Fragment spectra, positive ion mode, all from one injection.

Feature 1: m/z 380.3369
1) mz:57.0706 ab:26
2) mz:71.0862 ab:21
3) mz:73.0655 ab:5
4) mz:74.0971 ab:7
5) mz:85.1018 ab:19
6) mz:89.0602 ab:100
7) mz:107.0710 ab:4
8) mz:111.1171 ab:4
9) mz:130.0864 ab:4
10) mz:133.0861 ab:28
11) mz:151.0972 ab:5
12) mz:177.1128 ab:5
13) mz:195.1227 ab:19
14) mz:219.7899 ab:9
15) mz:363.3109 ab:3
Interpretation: [M+NH4]+ of C20H42O5; probably 3,6,9,12-Tetraoxatetracosan-1-ol, CCCCCCCCCCCCOCCOCCOCCOCCO or a near isomer. Class: Organooxygen compounds. RT = 632 s.
Candidates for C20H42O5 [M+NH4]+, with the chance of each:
3,6,9,12-Tetraoxatetracosan-1-ol, CCCCCCCCCCCCOCCOCCOCCOCCO (0.80)
2-[2-[2-[2-(5-methylundecoxy)ethoxy]ethoxy]ethoxy]ethanol, CCCCCCC(C)CCCCOCCOCCOCCOCCO (0.05)
something else (0.15)
Assigned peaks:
57.0706 C4H9+
71.0862 C5H11+
73.0655 C4H9O+
85.1018 C6H13+
151.0972 C6H15O4+
195.1227 C8H19O5+

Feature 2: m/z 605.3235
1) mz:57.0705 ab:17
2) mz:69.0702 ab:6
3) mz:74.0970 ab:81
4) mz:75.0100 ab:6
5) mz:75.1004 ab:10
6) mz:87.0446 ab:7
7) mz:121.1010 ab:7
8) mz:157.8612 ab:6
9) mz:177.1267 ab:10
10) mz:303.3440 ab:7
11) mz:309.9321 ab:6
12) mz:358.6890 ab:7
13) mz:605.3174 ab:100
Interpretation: Low-mass fragments fit 121.1010 C9H13+, 87.0446 C4H7O2+, 74.0970 C4H12N+, 69.0702 C5H9+. RT = 634 s

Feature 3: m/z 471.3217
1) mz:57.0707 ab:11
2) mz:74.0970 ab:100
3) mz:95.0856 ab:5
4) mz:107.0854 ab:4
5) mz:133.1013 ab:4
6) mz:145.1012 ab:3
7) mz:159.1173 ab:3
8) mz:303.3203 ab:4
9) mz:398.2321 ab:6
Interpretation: Ranked ion formulas (unconfirmed): C28H43N2O4+ 0.62. The first would be C28H42N2O4 as [M+H]+. Assuming C28H43N2O4+: fragment formulas: 398.2321 C24H32NO4+, 107.0854 C8H11+, 95.0856 C7H11+, 74.0970 C4H12N+, 57.0707 C4H9+. RT = 634 s

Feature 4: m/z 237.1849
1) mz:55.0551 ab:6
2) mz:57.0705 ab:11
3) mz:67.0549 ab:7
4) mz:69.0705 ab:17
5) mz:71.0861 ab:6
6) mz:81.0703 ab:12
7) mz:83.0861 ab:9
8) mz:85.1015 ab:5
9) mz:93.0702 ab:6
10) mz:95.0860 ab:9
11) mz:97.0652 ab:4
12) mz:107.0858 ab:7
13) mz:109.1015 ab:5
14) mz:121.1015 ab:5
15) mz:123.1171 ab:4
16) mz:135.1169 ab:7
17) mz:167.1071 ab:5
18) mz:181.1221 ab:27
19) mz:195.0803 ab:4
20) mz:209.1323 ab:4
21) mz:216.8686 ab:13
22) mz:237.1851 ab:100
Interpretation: Likely formula C15H24O2 ([M+H]+, ion C15H25O2+). RT = 634 s.
Assigned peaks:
55.0551 C4H7+
57.0705 C4H9+
67.0549 C5H7+
69.0705 C5H9+
71.0861 C5H11+
81.0703 C6H9+
83.0861 C6H11+
85.1015 C6H13+
93.0702 C7H9+
95.0860 C7H11+
97.0652 C6H9O+
107.0858 C8H11+
109.1015 C8H13+
121.1015 C9H13+
123.1171 C9H15+
135.1169 C10H15+
167.1071 C10H15O2+
181.1221 C11H17O2+
237.1851 C15H25O2+ (precursor)

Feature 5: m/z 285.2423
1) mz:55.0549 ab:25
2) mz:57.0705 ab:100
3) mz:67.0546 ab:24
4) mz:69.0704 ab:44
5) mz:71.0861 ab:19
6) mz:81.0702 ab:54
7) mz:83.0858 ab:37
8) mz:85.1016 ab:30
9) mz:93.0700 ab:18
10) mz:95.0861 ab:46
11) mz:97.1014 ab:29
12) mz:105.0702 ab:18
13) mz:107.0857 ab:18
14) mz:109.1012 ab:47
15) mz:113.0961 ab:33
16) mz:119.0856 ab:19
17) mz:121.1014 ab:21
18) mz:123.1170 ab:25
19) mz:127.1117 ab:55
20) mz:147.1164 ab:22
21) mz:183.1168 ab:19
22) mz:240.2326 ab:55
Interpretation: Likely formula C17H32O3 ([M+H]+, ion C17H33O3+). RT = 638 s.
Assigned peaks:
55.0549 C4H7+
57.0705 C4H9+
67.0546 C5H7+
69.0704 C5H9+
71.0861 C5H11+
81.0702 C6H9+
83.0858 C6H11+
85.1016 C6H13+
93.0700 C7H9+
95.0861 C7H11+
97.1014 C7H13+
105.0702 C8H9+
107.0857 C8H11+
109.1012 C8H13+
113.0961 C7H13O+
119.0856 C9H11+
121.1014 C9H13+
123.1170 C9H15+
127.1117 C8H15O+
147.1164 C11H15+

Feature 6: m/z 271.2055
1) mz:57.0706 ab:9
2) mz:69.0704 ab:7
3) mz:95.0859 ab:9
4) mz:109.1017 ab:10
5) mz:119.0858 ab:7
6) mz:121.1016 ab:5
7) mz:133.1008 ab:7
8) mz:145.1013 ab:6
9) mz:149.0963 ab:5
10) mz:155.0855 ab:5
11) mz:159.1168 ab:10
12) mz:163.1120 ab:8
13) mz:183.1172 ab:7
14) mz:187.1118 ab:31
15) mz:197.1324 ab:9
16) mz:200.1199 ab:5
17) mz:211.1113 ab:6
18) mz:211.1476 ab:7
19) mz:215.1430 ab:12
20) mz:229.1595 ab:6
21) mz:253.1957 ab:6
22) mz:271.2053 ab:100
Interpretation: Ion formula probably C19H27O+. A better scan would help confirm this. RT = 638 s.
Assigned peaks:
57.0706 C4H9+
69.0704 C5H9+
95.0859 C7H11+
109.1017 C8H13+
119.0858 C9H11+
121.1016 C9H13+
133.1008 C10H13+
145.1013 C11H13+
149.0963 C10H13O+
155.0855 C12H11+
159.1168 C12H15+
163.1120 C11H15O+
183.1172 C14H15+
187.1118 C13H15O+
197.1324 C15H17+
200.1199 C14H16O+•
211.1476 C16H19+
215.1430 C15H19O+
229.1595 C16H21O+
253.1957 C19H25+
271.2053 C19H27O+ (precursor)

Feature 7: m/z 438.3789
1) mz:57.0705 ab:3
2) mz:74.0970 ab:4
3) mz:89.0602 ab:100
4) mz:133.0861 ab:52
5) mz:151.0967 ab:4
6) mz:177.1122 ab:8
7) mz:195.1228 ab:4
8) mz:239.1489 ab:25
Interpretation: Likely formula C23H48O6 ([M+NH4]+, ion C23H52NO6+). Class: Organooxygen compounds. RT = 638 s.
Candidates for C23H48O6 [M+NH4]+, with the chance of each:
2-[2-[2-[2-(2-tridecoxyethoxy)ethoxy]ethoxy]ethoxy]ethanol, CCCCCCCCCCCCCOCCOCCOCCOCCOCCO (0.20)
CCCCCCCCCCCC(C)OCCOCCOCCOCCOCCO (in silico) (0.11)
something else (0.69)
Assigned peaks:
151.0967 C6H15O4+
239.1489 C10H23O6+

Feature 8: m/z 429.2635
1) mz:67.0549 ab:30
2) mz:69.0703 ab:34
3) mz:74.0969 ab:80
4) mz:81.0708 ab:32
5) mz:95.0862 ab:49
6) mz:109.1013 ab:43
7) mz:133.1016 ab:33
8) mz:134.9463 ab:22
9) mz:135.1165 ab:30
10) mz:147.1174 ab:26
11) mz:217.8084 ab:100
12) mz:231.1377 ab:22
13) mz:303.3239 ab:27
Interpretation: Ion formula probably C26H37O5+. RT = 639 s.
Assigned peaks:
67.0549 C5H7+
69.0703 C5H9+
81.0708 C6H9+
95.0862 C7H11+
109.1013 C8H13+
133.1016 C10H13+
135.1165 C10H15+
147.1174 C11H15+
231.1377 C15H19O2+

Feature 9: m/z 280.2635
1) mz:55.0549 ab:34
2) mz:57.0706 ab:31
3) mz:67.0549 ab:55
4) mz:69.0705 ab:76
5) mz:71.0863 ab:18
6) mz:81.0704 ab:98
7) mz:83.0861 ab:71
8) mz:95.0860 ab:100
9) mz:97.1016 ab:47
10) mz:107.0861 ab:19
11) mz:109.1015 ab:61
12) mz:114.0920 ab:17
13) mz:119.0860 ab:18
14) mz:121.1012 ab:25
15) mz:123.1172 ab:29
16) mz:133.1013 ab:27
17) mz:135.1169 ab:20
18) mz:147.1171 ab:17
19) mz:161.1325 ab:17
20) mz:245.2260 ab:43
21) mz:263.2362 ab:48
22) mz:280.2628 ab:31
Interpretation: A weak lead: FA 18:2 amide, C18H33NO, [M+H]+. RT = 639 s.
Assigned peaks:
55.0549 C4H7+
57.0706 C4H9+
67.0549 C5H7+
69.0705 C5H9+
71.0863 C5H11+
81.0704 C6H9+
83.0861 C6H11+
95.0860 C7H11+
97.1016 C7H13+
107.0861 C8H11+
109.1015 C8H13+
114.0920 C6H12NO+
119.0860 C9H11+
121.1012 C9H13+
123.1172 C9H15+
133.1013 C10H13+
135.1169 C10H15+
147.1171 C11H15+
245.2260 C18H29+
280.2628 C18H34NO+ (precursor)

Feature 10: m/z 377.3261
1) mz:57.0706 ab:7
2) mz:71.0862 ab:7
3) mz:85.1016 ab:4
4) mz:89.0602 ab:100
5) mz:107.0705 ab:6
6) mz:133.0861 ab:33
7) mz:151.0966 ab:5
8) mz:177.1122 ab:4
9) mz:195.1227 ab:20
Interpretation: Tentatively 2-[2-[2-(2-tridecoxyethoxy)ethoxy]ethoxy]ethanol, CCCCCCCCCCCCCOCCOCCOCCOCCO or a related isomer (C21H44O5, [M+H]+). Class: Organooxygen compounds. RT = 640 s.
Candidates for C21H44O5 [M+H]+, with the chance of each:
2-[2-[2-(2-tridecoxyethoxy)ethoxy]ethoxy]ethanol, CCCCCCCCCCCCCOCCOCCOCCOCCO (0.58)
something else (0.42)
Assigned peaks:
57.0706 C4H9+
71.0862 C5H11+
107.0705 C4H11O3+
151.0966 C6H15O4+
195.1227 C8H19O5+

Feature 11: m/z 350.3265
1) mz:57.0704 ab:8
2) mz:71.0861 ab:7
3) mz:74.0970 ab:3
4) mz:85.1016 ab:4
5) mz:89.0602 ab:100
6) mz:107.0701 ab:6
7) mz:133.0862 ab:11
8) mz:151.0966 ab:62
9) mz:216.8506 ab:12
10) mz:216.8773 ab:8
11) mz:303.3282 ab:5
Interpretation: Tentatively 2-[2-(2-tridecoxyethoxy)ethoxy]ethanol, CCCCCCCCCCCCCOCCOCCOCCO or a related isomer (C19H40O4, [M+NH4]+). RT = 641 s.
Candidates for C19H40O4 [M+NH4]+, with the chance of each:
2-[2-(2-tridecoxyethoxy)ethoxy]ethanol, CCCCCCCCCCCCCOCCOCCOCCO (0.56)
2-[2-[2-(11-methyldodecoxy)ethoxy]ethoxy]ethanol, CC(C)CCCCCCCCCCOCCOCCOCCO (0.07)
something else (0.37)
Assigned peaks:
57.0704 C4H9+
71.0861 C5H11+
107.0701 C4H11O3+
151.0966 C6H15O4+

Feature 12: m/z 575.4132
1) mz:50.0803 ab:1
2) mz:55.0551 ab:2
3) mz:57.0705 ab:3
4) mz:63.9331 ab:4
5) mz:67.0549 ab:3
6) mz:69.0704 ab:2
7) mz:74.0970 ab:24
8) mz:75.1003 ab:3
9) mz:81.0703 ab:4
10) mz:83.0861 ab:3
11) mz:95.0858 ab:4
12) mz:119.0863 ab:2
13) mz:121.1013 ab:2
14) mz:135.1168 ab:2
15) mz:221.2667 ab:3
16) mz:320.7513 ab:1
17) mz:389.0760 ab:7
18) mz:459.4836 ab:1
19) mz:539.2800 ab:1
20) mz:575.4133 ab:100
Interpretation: Composition C29H60NaO9+; not identified further. This ion alone may not settle the call. RT = 642 s

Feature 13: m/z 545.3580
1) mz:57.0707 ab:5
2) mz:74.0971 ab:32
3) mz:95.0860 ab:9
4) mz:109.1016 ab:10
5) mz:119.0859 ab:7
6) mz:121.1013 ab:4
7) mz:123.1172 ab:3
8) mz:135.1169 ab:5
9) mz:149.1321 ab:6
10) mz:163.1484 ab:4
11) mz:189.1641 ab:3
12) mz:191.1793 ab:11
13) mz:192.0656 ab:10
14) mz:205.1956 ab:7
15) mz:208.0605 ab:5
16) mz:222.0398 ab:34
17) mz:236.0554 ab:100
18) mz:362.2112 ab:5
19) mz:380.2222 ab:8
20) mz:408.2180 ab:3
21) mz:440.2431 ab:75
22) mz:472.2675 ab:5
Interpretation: Low-mass fragments fit 135.1169 C10H15+, 119.0859 C9H11+, 109.1016 C8H13+, 95.0860 C7H11+. RT = 644 s

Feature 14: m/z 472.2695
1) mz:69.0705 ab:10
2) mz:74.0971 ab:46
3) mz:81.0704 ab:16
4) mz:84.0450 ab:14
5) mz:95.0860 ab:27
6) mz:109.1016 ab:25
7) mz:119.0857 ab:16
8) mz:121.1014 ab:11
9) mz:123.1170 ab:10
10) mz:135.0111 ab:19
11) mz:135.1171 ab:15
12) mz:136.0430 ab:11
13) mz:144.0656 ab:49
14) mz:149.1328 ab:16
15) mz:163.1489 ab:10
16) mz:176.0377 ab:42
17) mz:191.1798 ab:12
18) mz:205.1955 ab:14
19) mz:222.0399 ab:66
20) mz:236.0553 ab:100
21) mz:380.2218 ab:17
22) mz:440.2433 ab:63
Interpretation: Likely formula C27H37NO6 ([M+H]+, ion C27H38NO6+). RT = 645 s.
Assigned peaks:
69.0705 C5H9+
74.0971 C4H12N+
81.0704 C6H9+
84.0450 C4H6NO+
95.0860 C7H11+
109.1016 C8H13+
119.0857 C9H11+
121.1014 C9H13+
123.1170 C9H15+
135.1171 C10H15+
144.0656 C6H10NO3+
149.1328 C11H17+
163.1489 C12H19+
191.1798 C14H23+
205.1955 C15H25+
222.0399 C10H8NO5+
236.0553 C11H10NO5+
380.2218 C24H30NO3+
440.2433 C26H34NO5+

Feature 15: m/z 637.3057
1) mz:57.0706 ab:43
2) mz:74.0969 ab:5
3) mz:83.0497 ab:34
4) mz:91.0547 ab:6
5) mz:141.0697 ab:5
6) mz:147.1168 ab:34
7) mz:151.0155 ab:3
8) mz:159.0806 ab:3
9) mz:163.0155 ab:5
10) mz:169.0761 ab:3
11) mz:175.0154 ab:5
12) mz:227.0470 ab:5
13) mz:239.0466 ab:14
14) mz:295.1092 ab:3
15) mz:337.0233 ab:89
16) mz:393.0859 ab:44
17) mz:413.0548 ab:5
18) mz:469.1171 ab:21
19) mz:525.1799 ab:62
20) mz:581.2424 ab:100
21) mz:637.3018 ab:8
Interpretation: Tentatively CC(C)(C)c1ccc(OP2(=O)OCC3(CO2)COP(=O)(Oc2ccc(C(C)(C)C)cc2C(C)(C)C)OC3)c(C(C)(C)C)c1 (C33H50O8P2, [M+H]+). RT = 645 s.
Candidates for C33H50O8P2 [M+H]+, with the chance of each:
CC(C)(C)c1ccc(OP2(=O)OCC3(CO2)COP(=O)(Oc2ccc(C(C)(C)C)cc2C(C)(C)C)OC3)c(C(C)(C)C)c1 (0.65)
something else (0.35)
Assigned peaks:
57.0706 C4H9+
83.0497 C5H7O+
91.0547 C7H7+
141.0697 C11H9+
147.1168 C11H15+
163.0155 C5H8O4P+
175.0154 C6H8O4P+
227.0470 C10H12O4P+
239.0466 C11H12O4P+
337.0233 C11H15O8P2+
393.0859 C15H23O8P2+
413.0548 C17H19O8P2+
469.1171 C21H27O8P2+
525.1799 C25H35O8P2+
581.2424 C29H43O8P2+
637.3018 C33H51O8P2+ (precursor)

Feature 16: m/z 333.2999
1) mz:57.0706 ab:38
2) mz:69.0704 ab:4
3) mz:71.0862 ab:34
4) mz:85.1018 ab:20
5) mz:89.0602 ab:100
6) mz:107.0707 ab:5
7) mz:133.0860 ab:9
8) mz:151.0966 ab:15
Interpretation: Tentatively 2-[2-(2-tridecoxyethoxy)ethoxy]ethanol, CCCCCCCCCCCCCOCCOCCOCCO or a related isomer (C19H40O4, [M+H]+). Class: Organooxygen compounds. RT = 645 s.
Candidates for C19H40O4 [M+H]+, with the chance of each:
2-[2-(2-tridecoxyethoxy)ethoxy]ethanol, CCCCCCCCCCCCCOCCOCCOCCO (0.64)
2-[2-[2-(11-methyldodecoxy)ethoxy]ethoxy]ethanol, CC(C)CCCCCCCCCCOCCOCCOCCO (0.04)
something else (0.32)
Assigned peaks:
57.0706 C4H9+
71.0862 C5H11+
85.1018 C6H13+
107.0707 C4H11O3+
151.0966 C6H15O4+

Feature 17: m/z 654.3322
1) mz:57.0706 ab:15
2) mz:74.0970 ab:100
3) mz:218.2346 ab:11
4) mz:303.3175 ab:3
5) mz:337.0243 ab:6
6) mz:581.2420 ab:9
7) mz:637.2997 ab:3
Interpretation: Ion formula probably C33H54NO8P2+. A better scan would help confirm this. RT = 647 s.
Assigned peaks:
57.0706 C4H9+
337.0243 C11H15O8P2+
581.2420 C29H43O8P2+

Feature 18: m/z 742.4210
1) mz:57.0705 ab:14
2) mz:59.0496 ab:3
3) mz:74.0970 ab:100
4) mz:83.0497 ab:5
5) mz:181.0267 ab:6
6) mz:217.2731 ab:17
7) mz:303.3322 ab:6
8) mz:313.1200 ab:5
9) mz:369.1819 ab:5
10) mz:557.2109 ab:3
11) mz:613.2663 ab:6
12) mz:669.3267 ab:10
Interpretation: Low-mass fragments fit 83.0497 C5H7O+, 74.0970 C4H12N+. RT = 647 s

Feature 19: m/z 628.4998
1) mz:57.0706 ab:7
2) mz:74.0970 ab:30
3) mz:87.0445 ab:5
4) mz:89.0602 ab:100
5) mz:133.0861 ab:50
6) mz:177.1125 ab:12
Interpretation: Ion formula probably C32H70NO10+. RT = 648 s.
Assigned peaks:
57.0706 C4H9+
87.0445 C4H7O2+
89.0602 C4H9O2+
133.0861 C6H13O3+
177.1125 C8H17O4+

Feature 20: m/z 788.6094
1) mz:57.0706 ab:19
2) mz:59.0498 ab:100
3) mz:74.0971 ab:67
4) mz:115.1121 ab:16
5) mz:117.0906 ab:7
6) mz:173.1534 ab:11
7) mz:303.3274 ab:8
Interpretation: Ion formula probably C40H86NO13+. RT = 652 s.
Assigned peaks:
57.0706 C4H9+
59.0498 C3H7O+
115.1121 C7H15O+
117.0906 C6H13O2+
173.1534 C10H21O2+

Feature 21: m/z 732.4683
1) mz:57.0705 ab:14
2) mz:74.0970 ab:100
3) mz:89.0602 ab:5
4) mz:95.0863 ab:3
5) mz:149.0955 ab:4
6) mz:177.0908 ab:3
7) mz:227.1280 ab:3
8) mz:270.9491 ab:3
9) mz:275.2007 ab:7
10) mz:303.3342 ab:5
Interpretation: Ion formula probably C41H66NO10+. A better scan would help confirm this. RT = 652 s.
Assigned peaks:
57.0705 C4H9+
74.0970 C4H12N+
149.0955 C10H13O+
275.2007 C18H27O2+

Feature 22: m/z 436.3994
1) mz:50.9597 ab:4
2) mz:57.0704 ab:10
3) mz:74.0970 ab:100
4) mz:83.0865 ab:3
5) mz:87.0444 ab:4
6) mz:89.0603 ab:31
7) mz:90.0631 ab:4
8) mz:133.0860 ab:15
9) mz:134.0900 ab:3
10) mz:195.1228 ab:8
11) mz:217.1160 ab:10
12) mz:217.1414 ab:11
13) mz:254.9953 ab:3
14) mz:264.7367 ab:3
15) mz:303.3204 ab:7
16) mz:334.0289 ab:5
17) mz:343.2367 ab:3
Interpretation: Ion formula probably C24H54NO5+. RT = 653 s.
Assigned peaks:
57.0704 C4H9+
195.1228 C8H19O5+

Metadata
Source given for the study: environmental samples
MS platform: Q Exactive HF
Preparation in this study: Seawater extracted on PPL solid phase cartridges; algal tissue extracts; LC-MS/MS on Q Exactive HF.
Study design: Non-targeted LC-MS/MS of dissolved organic matter from kelp forest seawater (solid phase extracts) and of algal extracts from two sites. Water was sampled at benthos and mid-water positions along a series of numbered positions.
Water position: Mid_water
Material: seawater dissolved organic matter
Extract: PPL solid phase extraction
Setting: kelp forest site 1
Title: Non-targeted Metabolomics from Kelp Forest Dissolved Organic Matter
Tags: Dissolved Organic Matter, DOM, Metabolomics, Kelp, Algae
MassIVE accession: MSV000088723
